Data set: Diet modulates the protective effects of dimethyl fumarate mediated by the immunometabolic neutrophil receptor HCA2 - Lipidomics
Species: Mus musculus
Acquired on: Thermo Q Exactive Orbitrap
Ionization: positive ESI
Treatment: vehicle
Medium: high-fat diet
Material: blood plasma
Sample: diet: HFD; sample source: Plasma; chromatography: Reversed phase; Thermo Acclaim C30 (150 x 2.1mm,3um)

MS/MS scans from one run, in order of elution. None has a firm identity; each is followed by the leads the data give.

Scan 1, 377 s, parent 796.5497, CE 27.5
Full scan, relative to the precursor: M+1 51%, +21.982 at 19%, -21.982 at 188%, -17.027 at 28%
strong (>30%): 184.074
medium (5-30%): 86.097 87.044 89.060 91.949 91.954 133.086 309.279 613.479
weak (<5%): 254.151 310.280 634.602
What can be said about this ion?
Tentative composition C44H79NO9P+. Estimated probability 0.70.

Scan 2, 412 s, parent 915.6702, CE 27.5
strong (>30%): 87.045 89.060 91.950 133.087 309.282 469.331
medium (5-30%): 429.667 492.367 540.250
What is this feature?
Tentative composition C56H92NaO8+. Another ion of the same compound would help confirm this. Estimated probability 0.86. The spectrum may be mixed.

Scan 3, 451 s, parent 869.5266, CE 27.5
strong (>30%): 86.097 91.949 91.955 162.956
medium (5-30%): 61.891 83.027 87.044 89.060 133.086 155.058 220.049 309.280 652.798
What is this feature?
Low-mass fragments fit 89.060 C4H9O2+, 87.044 C4H7O2+, 86.097 C5H12N+.

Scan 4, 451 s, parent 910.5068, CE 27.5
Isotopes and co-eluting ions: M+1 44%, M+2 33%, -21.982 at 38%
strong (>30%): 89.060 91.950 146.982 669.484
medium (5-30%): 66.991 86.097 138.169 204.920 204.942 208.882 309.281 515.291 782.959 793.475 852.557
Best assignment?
Low-mass fragments fit 89.060 C4H9O2+, 86.097 C5H12N+.

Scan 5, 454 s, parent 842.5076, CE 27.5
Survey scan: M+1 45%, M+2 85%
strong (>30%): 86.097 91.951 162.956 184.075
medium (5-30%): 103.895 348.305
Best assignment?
Composition C46H78KNO8P+; not identified further. Another ion of the same compound would help confirm this. Estimated probability 0.90.

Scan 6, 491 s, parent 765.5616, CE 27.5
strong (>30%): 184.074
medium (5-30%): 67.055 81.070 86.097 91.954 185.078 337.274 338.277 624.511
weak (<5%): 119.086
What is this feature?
Likely the lipid PC O-36:6 (C44H78NO7P, [M+H]+). The selected precursor is its M+1 isotope peak. Estimated probability 0.88. The spectrum may be mixed.

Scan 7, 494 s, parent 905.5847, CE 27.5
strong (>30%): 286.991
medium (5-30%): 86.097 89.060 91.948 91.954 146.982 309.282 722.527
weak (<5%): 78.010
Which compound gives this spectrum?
Low-mass fragments fit 89.060 C4H9O2+, 86.097 C5H12N+. The spectrum may be mixed.

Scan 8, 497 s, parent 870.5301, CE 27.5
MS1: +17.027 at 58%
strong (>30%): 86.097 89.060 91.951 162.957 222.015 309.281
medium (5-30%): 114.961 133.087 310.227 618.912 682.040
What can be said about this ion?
Low-mass fragments fit 89.060 C4H9O2+, 86.097 C5H12N+.

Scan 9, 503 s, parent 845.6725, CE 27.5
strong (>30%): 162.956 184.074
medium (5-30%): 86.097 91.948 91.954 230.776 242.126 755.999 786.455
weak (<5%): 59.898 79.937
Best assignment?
Tentative composition C47H94N2O8P+. Estimated probability 0.51. The spectrum may be mixed.

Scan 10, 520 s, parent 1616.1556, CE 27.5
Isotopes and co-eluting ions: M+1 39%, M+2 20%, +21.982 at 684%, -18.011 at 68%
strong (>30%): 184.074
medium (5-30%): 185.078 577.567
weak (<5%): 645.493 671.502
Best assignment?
Tentatively the lipid PC 38:5 (C46H82NO8P, [2M+H]+). Another ion of the same compound would help confirm this. Estimated probability 0.65.

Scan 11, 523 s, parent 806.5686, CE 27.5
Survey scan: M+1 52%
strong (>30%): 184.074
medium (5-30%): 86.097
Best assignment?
Likely formula C46H80NO8P ([M+H]+, ion C46H81NO8P+). Class: Glycerophospholipids. Estimated probability 0.90.

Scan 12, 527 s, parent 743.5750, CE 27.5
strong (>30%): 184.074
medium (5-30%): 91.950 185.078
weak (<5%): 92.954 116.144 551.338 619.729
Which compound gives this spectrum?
Likely the lipid PC O-34:3 (C42H80NO7P, [M+H]+). The selected precursor is its M+1 isotope peak. Estimated probability 0.87.

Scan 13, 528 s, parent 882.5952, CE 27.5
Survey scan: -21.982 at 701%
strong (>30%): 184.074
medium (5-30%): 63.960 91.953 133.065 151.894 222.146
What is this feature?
Tentative composition C52H85NO8P+. Estimated probability 0.61.

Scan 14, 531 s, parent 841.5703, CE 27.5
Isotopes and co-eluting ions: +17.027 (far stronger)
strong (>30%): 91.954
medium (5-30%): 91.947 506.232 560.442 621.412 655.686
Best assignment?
Tentative composition C50H82O8P+. Another ion of the same compound would help confirm this. Some main peaks are unassigned, so the spectrum may be mixed.

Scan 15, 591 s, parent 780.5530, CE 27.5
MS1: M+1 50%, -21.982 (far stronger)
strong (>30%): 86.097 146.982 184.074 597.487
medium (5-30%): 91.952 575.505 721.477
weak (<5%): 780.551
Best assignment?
Likely the lipid PC 34:2 (C42H80NO8P, [M+Na]+). Another ion of the same compound would help confirm this. Estimated probability 0.81.

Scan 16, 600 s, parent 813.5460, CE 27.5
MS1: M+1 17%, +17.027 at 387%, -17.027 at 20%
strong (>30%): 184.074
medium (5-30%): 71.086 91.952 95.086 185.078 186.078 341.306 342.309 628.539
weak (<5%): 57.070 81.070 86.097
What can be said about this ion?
Likely the lipid PS 38:4 (C44H78NO10P, [M+H]+). The selected precursor is its M+1 isotope peak. Estimated probability 0.87.

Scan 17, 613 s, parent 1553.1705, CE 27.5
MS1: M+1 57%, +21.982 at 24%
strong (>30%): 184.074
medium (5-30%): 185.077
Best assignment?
[M+H]+ of C83H164N4O17P2; a weak lead is CCCCCCCCCCCCCC(=O)NC(COCCC(CCCCCCC)OC(=O)CCCCCCCCCCC)COP(=O)(O)OCCNC(=O)NCCOP(=O)(O)OCC(COCCC(CCCCCCC)OC(=O)CCCCCCCCCCC)NC(=O)CCCCCCCCCCCCC or something close to it. The selected precursor is its M+1 isotope peak. Estimated probability 0.54.

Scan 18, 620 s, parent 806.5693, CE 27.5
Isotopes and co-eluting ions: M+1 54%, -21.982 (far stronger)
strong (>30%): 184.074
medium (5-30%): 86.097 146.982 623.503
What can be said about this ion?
Tentative composition C44H82NNaO8P+. Class: Glycerophospholipids. Estimated probability 0.60.

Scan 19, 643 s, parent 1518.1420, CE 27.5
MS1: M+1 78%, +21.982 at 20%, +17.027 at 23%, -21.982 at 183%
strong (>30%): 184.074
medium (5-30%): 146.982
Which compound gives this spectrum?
Likely the lipid PC 33:0 (C41H82NO8P, [2M+Na]+). Another ion of the same compound would help confirm this. Estimated probability 0.72.

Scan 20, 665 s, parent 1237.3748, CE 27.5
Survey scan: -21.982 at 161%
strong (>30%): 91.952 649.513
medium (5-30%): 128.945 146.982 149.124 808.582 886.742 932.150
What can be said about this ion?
Reads as multiply charged ion. Another ion of the same compound would help confirm this. Estimated probability 0.90.

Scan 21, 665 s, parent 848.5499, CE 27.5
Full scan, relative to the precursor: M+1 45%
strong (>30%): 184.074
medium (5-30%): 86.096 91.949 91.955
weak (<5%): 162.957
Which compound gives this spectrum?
Likely the lipid PC 38:4 (C46H84NO8P, [M+K]+). Another ion of the same compound would help confirm this. Estimated probability 0.73.

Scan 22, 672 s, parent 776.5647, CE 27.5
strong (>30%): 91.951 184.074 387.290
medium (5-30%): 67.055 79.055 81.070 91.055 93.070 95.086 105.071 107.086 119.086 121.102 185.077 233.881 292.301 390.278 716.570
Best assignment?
Likely formula C45H78NO7P ([M+H]+, ion C45H79NO7P+). Class: Glycerophospholipids. Estimated probability 0.93.

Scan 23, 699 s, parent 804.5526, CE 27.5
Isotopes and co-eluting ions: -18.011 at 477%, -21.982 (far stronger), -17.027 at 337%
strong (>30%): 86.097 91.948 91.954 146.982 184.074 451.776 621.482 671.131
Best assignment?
Likely formula C46H80NO9P ([M+H-H2O]+, ion C46H79NO8P+). Class: Glycerophospholipids. Estimated probability 0.72.

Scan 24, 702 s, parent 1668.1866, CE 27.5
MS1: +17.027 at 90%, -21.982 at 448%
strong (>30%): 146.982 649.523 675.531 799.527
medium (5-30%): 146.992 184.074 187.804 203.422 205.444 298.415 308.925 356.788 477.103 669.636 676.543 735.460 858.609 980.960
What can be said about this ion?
Tentative composition C96H169N2O16P2+. Another ion of the same compound would help confirm this. Some main peaks are unassigned, so the spectrum may be mixed.

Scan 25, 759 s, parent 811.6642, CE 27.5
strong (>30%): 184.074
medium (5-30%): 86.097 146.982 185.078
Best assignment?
Likely the lipid SM 42:3;O2 (C47H91N2O6P, [M+H]+). A better scan would help confirm this. Estimated probability 0.84. The spectrum may be mixed.
